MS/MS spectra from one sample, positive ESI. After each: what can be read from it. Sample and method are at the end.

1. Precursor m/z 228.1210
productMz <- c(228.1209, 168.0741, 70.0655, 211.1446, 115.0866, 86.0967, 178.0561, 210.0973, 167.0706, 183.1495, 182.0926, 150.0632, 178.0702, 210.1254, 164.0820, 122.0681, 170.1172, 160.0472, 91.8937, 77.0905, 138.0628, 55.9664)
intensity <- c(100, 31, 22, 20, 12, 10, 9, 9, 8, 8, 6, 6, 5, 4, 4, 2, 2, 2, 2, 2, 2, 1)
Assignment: Composition C9H19NNaO4+; not identified further. This ion alone may not settle the call. Eluted at 0.4 min.

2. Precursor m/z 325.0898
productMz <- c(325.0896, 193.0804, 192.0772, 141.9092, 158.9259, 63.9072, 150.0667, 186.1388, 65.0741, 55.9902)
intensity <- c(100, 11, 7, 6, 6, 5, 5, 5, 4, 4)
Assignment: Composition C13H18NaO8+; not identified further. This ion alone may not settle the call. Eluted at 0.5 min.

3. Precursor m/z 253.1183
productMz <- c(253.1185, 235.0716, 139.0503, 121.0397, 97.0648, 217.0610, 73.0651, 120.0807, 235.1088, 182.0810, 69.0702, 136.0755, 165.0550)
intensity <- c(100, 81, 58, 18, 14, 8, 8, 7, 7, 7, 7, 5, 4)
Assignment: Ion C12H17N2O4+, likely [M+H]+ of C12H16N2O4; structure open. Estimated probability 0.94. Eluted at 0.5 min.
Annotated peaks: 69.0702 C5H9+; 73.0651 C4H9O+; 97.0648 C6H9O+; 120.0807 C8H10N+; 121.0397 C6H5N2O+; 136.0755 C8H10NO+; 139.0503 C6H7N2O2+; 165.0550 C9H9O3+ loss of C3H8N2O; 182.0810 C9H12NO3+ loss of C3H5NO; 235.1088 C12H15N2O3+ loss of H2O; 253.1185 C12H17N2O4+ precursor

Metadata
Organism or sample type: Homo sapiens
Instrument: Q Exactive
Study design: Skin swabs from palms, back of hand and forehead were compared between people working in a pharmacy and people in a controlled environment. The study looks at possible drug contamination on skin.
Material: skin swab
Dataset: Pharm vs Control Skin study
